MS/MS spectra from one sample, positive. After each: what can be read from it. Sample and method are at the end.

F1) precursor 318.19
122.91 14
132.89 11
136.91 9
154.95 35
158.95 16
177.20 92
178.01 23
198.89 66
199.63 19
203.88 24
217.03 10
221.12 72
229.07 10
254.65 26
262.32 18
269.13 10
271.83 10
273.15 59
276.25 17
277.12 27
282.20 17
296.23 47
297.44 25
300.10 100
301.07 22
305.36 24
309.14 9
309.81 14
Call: Ion formula probably C15H28NO6+. This spectrum alone may not be enough to confirm it. tR 43.6 min. CE 35.

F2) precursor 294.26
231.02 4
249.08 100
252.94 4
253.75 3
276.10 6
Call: Ion formula probably C15H36NO4+. This spectrum alone may not be enough to confirm it. tR 43.8 min. CE 35.

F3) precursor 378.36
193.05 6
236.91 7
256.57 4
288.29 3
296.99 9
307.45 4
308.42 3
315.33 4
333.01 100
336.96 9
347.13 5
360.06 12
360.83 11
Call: Ion formula probably C21H48NO4+. This spectrum alone may not be enough to confirm it. tR 43.8 min. CE 35.

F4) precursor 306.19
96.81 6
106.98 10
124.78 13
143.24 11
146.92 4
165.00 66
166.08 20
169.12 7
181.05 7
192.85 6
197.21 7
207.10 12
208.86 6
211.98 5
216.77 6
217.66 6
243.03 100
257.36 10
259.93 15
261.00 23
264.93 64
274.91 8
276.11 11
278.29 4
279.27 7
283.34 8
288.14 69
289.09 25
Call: Ion formula probably C14H28NO6+. This spectrum alone may not be enough to confirm it. tR 44.2 min. CE 35.

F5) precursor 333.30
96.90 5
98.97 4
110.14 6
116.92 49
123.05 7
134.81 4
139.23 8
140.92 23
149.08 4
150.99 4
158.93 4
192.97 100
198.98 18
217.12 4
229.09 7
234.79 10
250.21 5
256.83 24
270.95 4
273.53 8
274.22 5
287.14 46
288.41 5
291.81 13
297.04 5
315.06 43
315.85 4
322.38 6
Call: Ion formula probably C19H41O4+. This spectrum alone may not be enough to confirm it. tR 44.5 min. CE 35.

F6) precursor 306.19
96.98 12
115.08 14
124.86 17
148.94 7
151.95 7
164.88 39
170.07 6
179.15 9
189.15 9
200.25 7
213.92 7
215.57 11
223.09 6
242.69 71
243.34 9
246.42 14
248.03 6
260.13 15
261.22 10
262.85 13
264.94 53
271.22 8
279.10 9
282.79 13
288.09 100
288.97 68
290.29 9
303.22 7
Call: Ion formula probably C14H28NO6+. This spectrum alone may not be enough to confirm it. tR 44.6 min. CE 35.

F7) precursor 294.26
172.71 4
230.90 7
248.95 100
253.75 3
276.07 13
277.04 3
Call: Ion formula probably C15H36NO4+. This spectrum alone may not be enough to confirm it. tR 44.7 min. CE 35.

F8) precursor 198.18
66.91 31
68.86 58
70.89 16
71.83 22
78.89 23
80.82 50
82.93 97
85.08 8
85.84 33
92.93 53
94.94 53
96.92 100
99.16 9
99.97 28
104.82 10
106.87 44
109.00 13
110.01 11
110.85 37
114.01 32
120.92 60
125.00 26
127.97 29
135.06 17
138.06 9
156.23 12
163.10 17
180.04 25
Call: Ion formula probably C12H24NO+. This spectrum alone may not be enough to confirm it. The spectrum may be mixed. tR 44.8 min. CE 35.

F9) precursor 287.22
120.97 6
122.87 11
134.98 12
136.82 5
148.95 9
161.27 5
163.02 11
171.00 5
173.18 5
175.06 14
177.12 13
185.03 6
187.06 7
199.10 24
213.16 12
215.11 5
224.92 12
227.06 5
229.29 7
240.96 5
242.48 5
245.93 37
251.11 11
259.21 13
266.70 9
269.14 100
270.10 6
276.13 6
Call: Ion formula probably C16H31O4+. This spectrum alone may not be enough to confirm it. tR 44.8 min. CE 35.

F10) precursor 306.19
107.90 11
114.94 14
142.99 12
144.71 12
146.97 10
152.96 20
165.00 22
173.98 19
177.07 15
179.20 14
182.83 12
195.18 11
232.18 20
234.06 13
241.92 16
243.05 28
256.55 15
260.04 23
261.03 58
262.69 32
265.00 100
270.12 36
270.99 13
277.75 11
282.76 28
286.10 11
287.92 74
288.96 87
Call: Ion formula probably C14H28NO6+. This spectrum alone may not be enough to confirm it. tR 45.1 min. CE 35.

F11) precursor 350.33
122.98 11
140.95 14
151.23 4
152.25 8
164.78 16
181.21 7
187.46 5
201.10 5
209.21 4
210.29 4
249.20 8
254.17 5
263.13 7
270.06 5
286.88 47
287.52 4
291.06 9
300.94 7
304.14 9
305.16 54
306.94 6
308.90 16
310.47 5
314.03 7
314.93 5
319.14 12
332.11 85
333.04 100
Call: Ion formula probably C19H44NO4+. This spectrum alone may not be enough to confirm it. tR 45.1 min. CE 35.

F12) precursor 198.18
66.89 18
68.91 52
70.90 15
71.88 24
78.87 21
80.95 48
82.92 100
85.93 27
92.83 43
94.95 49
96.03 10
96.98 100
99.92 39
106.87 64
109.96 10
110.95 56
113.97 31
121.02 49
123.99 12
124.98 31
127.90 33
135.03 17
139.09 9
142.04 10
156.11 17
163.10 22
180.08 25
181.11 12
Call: Ion formula probably C12H24NO+. This spectrum alone may not be enough to confirm it. tR 45.3 min. CE 35.

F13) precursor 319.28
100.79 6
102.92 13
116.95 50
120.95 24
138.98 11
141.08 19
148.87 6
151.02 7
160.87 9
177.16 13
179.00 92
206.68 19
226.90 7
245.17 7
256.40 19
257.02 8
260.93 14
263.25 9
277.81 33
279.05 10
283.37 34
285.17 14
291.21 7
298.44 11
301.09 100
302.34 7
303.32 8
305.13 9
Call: Ion formula probably C18H39O4+. This spectrum alone may not be enough to confirm it. tR 45.3 min. CE 35.

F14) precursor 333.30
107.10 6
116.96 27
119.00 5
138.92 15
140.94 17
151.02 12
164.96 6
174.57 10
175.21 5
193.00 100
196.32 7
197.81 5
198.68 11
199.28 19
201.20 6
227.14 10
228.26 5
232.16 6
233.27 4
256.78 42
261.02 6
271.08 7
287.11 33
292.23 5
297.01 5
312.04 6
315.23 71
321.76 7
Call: Ion formula probably C19H41O4+. This spectrum alone may not be enough to confirm it. tR 45.4 min. CE 35.

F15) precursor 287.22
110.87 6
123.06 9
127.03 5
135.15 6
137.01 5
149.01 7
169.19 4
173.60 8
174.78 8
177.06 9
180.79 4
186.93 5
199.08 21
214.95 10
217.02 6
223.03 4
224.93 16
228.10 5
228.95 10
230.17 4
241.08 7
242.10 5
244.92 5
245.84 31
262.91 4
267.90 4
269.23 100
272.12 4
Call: Ion formula probably C16H31O4+. This spectrum alone may not be enough to confirm it. tR 45.7 min. CE 35.

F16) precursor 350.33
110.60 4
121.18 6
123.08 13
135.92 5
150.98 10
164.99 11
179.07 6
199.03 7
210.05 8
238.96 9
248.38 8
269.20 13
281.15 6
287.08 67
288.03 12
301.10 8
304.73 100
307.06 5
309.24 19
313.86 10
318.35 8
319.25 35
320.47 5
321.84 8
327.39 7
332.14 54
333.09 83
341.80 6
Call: Ion formula probably C19H44NO4+. This spectrum alone may not be enough to confirm it. tR 45.9 min. CE 35.

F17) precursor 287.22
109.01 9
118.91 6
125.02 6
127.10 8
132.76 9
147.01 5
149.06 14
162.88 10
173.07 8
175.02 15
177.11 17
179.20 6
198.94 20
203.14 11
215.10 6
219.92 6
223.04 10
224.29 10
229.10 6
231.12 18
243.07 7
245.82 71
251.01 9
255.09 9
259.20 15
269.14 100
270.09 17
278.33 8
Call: Ion formula probably C16H31O4+. This spectrum alone may not be enough to confirm it. tR 46.2 min. CE 35.

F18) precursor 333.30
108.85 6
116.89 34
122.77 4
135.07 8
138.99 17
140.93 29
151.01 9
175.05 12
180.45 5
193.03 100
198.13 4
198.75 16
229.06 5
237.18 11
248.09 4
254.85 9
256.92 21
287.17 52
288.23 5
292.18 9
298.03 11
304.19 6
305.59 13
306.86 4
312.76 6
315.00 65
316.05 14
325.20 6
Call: Ion formula probably C19H41O4+. This spectrum alone may not be enough to confirm it. tR 46.2 min. CE 35.

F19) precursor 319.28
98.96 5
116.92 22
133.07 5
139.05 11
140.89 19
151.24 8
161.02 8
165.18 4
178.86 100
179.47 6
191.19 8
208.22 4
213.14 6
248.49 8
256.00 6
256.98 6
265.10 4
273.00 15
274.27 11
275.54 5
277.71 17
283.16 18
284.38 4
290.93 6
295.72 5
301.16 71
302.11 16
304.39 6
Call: Ion formula probably C18H39O4+. This spectrum alone may not be enough to confirm it. tR 46.4 min. CE 35.

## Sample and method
Acquired on: LTQ-FT (Thermo Fisher Scientific)
Sample metadata: a blank or control run
Data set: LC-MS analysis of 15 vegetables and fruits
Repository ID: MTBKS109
